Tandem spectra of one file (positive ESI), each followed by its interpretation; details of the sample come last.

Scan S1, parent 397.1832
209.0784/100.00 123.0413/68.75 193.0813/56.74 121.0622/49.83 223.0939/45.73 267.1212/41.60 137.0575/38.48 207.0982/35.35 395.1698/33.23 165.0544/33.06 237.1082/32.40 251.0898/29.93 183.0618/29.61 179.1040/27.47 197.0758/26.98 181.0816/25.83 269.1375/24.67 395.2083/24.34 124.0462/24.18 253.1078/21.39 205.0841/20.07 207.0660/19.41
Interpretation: C18H30NaO8+; most likely C18H30O8 as [M+Na]+. No structure assigned. A better scan would help confirm this. Estimated probability 0.84. Observed at 7.8 min.
Fragment ions: 269.1375: C14H21O5+; 267.1212: C14H19O5+; 223.0939: C10H16NaO4+; 209.0784: C9H14NaO4+; 207.0982: C10H16NaO3+; 205.0841: C10H14NaO3+; 183.0618: C7H12NaO4+; 179.1040: C9H16NaO2+; 165.0544: C9H9O3+; 137.0575: C6H10NaO2+; 121.0622: C6H10NaO+

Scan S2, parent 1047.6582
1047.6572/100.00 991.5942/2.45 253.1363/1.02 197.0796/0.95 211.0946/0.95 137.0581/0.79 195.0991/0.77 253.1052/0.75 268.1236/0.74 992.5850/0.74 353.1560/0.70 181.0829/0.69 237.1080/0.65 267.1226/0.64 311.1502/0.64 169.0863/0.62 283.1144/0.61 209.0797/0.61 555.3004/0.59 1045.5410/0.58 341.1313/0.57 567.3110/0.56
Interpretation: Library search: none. Formula: undetermined. Neutral losses: C4H8 to 991.5942. Fragments with one fitting formula: 169.0863 C9H13O3+. Observed at 7.8 min.

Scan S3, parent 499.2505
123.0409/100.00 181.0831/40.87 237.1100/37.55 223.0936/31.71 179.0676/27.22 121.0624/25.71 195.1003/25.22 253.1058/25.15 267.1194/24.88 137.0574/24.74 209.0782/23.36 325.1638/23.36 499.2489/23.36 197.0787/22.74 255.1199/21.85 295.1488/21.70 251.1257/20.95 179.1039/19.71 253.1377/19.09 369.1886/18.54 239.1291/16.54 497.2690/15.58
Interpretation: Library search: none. Formula: undetermined. Observed at 7.8 min.

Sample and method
Organism: Penicillium janczewskii
Instrument: impact HD
Preparation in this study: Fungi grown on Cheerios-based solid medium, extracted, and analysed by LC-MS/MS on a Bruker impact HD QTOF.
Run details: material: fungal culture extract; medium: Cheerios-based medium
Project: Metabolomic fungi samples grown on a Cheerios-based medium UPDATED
